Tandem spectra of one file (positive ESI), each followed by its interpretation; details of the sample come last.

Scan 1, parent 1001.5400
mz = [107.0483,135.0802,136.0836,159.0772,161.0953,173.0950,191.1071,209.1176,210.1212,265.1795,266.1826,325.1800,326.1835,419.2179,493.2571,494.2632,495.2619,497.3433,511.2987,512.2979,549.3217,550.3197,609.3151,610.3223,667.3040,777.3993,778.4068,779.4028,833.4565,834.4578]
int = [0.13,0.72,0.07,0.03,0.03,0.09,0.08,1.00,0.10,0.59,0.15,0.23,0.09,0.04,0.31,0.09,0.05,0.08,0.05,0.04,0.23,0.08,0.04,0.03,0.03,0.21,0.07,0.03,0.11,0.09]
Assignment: Best ion formula, uncertain: C61H77O12+. Estimated probability 0.68. Retention time: 7.9 min.
Assigned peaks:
- m/z 833.4565 C52H65O9+ loss of C9H12O3
- m/z 777.3993 C48H57O9+
- m/z 511.2987 C38H39O+
- m/z 497.3433 C35H45O2+
- m/z 493.2571 C30H37O6+
- m/z 325.1800 C21H25O3+
- m/z 265.1795 C16H25O3+
- m/z 209.1176 C12H17O3+
- m/z 191.1071 C12H15O2+
- m/z 173.0950 C12H13O+
- m/z 107.0483 C7H7O+

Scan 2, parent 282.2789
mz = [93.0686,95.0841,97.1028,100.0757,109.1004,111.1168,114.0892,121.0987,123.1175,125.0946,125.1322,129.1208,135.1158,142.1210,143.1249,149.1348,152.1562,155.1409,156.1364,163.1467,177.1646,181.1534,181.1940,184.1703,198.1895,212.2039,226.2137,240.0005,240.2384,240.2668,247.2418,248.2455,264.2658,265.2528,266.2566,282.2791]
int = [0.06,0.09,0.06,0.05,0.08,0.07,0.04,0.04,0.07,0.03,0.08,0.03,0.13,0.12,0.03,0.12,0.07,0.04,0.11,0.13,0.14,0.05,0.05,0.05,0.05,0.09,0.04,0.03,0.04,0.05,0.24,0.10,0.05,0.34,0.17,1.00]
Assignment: Likely formula C18H35NO ([M+H]+, ion C18H36NO+). Retention time: 7.9 min.

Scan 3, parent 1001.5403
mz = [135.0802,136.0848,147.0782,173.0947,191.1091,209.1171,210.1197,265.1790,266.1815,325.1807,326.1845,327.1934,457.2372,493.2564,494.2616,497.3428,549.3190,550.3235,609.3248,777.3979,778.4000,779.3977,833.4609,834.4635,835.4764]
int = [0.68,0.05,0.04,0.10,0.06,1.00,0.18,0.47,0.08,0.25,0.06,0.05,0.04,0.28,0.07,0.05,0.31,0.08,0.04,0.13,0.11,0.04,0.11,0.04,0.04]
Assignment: Best ion formula, uncertain: C61H77O12+. Estimated probability 0.68. Retention time: 7.9 min.
Assigned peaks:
- m/z 833.4609 C52H65O9+ loss of C9H12O3
- m/z 777.3979 C48H57O9+
- m/z 497.3428 C35H45O2+
- m/z 493.2564 C30H37O6+
- m/z 457.2372 C30H33O4+
- m/z 327.1934 C21H27O3+
- m/z 325.1807 C21H25O3+
- m/z 265.1790 C16H25O3+
- m/z 209.1171 C12H17O3+

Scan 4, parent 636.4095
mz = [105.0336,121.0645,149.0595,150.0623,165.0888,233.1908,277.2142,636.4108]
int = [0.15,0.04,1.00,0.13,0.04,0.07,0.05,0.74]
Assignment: Likely formula C35H54O9 ([M+NH4]+, ion C35H58NO9+). Likely class: Benzene and substituted derivatives. Estimated probability 0.89. Retention time: 8.0 min.
Assigned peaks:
- m/z 636.4108 C35H58NO9+ (precursor)
- m/z 277.2142 C18H29O2+
- m/z 233.1908 C16H25O+
- m/z 149.0595 C9H9O2+
- m/z 121.0645 C8H9O+
- m/z 105.0336 C7H5O+
Chance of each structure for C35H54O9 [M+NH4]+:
- 17% CC(C)(C)CC(C)(C)c1ccc(OCCOCCOCCOCCOCCOCCOCCOC(=O)c2ccccc2)cc1 (in silico)
- 4% CCCCCCCCc1ccc(OCCOCCOCCOCCOCCOCCOCCOC(=O)c2ccccc2)cc1
- 79% not listed

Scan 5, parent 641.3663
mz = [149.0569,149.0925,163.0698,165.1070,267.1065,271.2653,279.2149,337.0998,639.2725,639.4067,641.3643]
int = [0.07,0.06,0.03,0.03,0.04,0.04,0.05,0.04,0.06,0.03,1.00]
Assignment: Best ion formula, uncertain: C35H54NaO9+. Another ion of the same compound would help confirm this. Retention time: 8.1 min.

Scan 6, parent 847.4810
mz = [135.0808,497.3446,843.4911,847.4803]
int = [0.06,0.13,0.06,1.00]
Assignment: Best ion formula, uncertain: C44H72NaO14+. Estimated probability 0.64. Retention time: 8.1 min.

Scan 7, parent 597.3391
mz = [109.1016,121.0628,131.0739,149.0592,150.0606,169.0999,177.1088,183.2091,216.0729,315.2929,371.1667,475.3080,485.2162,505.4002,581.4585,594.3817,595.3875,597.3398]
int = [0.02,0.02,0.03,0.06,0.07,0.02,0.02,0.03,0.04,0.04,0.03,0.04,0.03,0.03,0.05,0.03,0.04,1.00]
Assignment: Ion formula C33H50NaO8+; adduct and structure open. Another ion of the same compound would help confirm this. Retention time: 8.1 min.

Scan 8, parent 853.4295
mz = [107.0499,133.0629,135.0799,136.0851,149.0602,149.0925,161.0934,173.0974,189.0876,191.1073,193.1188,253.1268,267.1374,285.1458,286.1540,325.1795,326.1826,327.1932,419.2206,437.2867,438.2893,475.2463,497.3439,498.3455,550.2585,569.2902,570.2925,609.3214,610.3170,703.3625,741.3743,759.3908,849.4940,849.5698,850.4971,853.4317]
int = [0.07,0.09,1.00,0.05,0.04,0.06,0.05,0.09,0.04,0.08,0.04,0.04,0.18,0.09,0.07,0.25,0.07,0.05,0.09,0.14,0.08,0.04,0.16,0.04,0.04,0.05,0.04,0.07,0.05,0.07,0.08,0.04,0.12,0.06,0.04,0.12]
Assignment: Best ion formula, uncertain: C54H61O9+. Estimated probability 0.64. Retention time: 8.1 min.
Assigned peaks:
- m/z 853.4317 C54H61O9+ (precursor)
- m/z 741.3743 C48H53O7+ loss of C6H8O2
- m/z 703.3625 C45H51O7+ loss of C9H10O2
- m/z 609.3214 C39H45O6+
- m/z 569.2902 C36H41O6+
- m/z 437.2867 C25H41O6+
- m/z 419.2206 C27H31O4+
- m/z 327.1932 C21H27O3+
- m/z 325.1795 C21H25O3+
- m/z 267.1374 C18H19O2+
- m/z 253.1268 C10H21O7+
- m/z 191.1073 C12H15O2+
- m/z 107.0499 C7H7O+
Chance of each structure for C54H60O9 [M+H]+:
- 21% CC1(C)c2ccc(cc2)OCC(O)COc2ccc(cc2)C(C)(C)c2ccc(cc2)OCC(O)COc2ccc(cc2)C(C)(C)c2ccc(cc2)OCC(O)COc2ccc1cc2
- 5% C=C(C)c1ccc(OCC(O)COc2ccc(C(C)(C)c3ccc(OCC(O)COc4ccc(C(C)(C)c5ccc(OCC(O)COc6ccccc6)cc5)cc4)cc3)cc2)cc1 (in silico)
- 4% CC(C)(c1ccc(O)cc1)c1ccc(OCC(O)COc2ccc(C(C)(C)c3ccc(OCC(O)COc4ccc(C(C)(C)c5ccc(OCC6CO6)cc5)cc4)cc3)cc2)cc1 (in silico)
- 70% not listed

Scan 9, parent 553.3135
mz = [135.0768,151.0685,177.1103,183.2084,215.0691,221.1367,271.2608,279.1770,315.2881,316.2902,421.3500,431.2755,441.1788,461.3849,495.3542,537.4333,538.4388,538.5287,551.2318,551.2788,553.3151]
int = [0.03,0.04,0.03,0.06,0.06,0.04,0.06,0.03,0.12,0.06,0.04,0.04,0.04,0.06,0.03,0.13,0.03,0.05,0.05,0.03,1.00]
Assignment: Ion formula C31H46NaO7+; adduct and structure open. Another ion of the same compound would help confirm this. Retention time: 8.2 min.

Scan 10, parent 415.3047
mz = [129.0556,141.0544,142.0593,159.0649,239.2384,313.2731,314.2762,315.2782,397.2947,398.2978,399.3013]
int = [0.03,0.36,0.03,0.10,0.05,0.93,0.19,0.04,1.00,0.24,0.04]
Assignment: Best ion formula, uncertain: C23H43O6+. Retention time: 8.3 min.
Assigned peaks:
- m/z 397.2947 C23H41O5+ loss of H2O
- m/z 313.2731 C19H37O3+ loss of C4H6O3
- m/z 239.2384 C16H31O+ loss of C7H12O5
- m/z 159.0649 C7H11O4+
- m/z 141.0544 C7H9O3+

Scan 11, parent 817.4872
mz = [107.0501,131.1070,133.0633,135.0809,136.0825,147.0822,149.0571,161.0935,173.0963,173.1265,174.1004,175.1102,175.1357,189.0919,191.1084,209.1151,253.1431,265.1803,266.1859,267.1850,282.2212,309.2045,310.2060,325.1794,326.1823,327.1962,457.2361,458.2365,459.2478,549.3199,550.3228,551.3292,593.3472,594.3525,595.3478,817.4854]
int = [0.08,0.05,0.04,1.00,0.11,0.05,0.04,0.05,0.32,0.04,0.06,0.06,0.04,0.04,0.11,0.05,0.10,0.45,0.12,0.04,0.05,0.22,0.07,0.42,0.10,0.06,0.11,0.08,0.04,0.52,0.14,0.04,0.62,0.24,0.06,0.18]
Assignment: Fragments with one fitting formula: 131.1070 C7H15O2+, 107.0501 C7H7O+. No confident formula. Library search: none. Retention time: 8.4 min.

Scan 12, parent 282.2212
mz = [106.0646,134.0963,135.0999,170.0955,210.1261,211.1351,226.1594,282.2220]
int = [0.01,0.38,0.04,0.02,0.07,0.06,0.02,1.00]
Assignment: [M+H]+ of C20H27N; best candidate, uncertain: N-phenyl-4-(2,4,4-trimethylpentan-2-yl)aniline, CC(C)(C)CC(C)(C)c1ccc(Nc2ccccc2)cc1. Likely class: Benzene and substituted derivatives. Estimated probability 0.57. Retention time: 8.5 min.
Assigned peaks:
- m/z 282.2220 C20H28N+ (precursor)
- m/z 226.1594 C16H20N+ loss of C4H8
- m/z 211.1351 C15H17N+•
- m/z 170.0955 C12H12N+ loss of C8H16
- m/z 134.0963 C9H12N+ loss of C11H16
Chance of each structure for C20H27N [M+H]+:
- 57% N-phenyl-4-(2,4,4-trimethylpentan-2-yl)aniline, CC(C)(C)CC(C)(C)c1ccc(Nc2ccccc2)cc1
- 10% DBDPA, CC(C)(C)c1ccc(Nc2ccc(C(C)(C)C)cc2)cc1
- 6% 4-(2-methylheptan-2-yl)-N-phenylaniline, CCCCCC(C)(C)c1ccc(Nc2ccccc2)cc1
- 27% not listed

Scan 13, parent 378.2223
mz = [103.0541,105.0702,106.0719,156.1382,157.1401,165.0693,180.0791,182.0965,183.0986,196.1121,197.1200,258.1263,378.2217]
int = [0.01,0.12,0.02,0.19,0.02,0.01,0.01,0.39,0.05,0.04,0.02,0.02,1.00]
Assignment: [M+H]+ of C28H27N; best candidate, uncertain: 4-(1-phenylethyl)-N-[4-(1-phenylethyl)phenyl]aniline, CC(c1ccccc1)c1ccc(Nc2ccc(C(C)c3ccccc3)cc2)cc1. Likely class: Benzene and substituted derivatives. Estimated probability 0.67. Retention time: 8.5 min.
Assigned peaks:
- m/z 378.2217 C28H28N+ (precursor)
- m/z 258.1263 C19H16N+ loss of C9H12
- m/z 196.1121 C14H14N+ loss of C14H14
- m/z 182.0965 C13H12N+ loss of C15H16
- m/z 105.0702 C8H9+
Chance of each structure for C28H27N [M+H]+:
- 67% 4-(1-phenylethyl)-N-[4-(1-phenylethyl)phenyl]aniline, CC(c1ccccc1)c1ccc(Nc2ccc(C(C)c3ccccc3)cc2)cc1
- 33% not listed

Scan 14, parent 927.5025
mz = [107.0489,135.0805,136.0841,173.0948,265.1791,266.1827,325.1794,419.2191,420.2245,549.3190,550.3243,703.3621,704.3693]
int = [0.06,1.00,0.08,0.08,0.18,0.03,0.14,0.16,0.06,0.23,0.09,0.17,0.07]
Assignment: Best ion formula, uncertain: C54H67N6O8+. Estimated probability 0.56. Retention time: 8.6 min.
Assigned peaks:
- m/z 325.1794 C21H25O3+
- m/z 265.1791 C16H25O3+
- m/z 107.0489 C7H7O+

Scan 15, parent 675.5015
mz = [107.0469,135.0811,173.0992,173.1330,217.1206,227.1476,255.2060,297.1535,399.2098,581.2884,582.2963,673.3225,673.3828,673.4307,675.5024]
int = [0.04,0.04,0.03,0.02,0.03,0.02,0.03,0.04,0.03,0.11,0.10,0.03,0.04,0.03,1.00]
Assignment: Fragments with one fitting formula: 173.1330 C13H17+. No confident formula. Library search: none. Retention time: 8.9 min.

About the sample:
Sample origin: Cyanobacteria
MS platform: maXis
Study: Cyanobacteria Plate 32 33 34
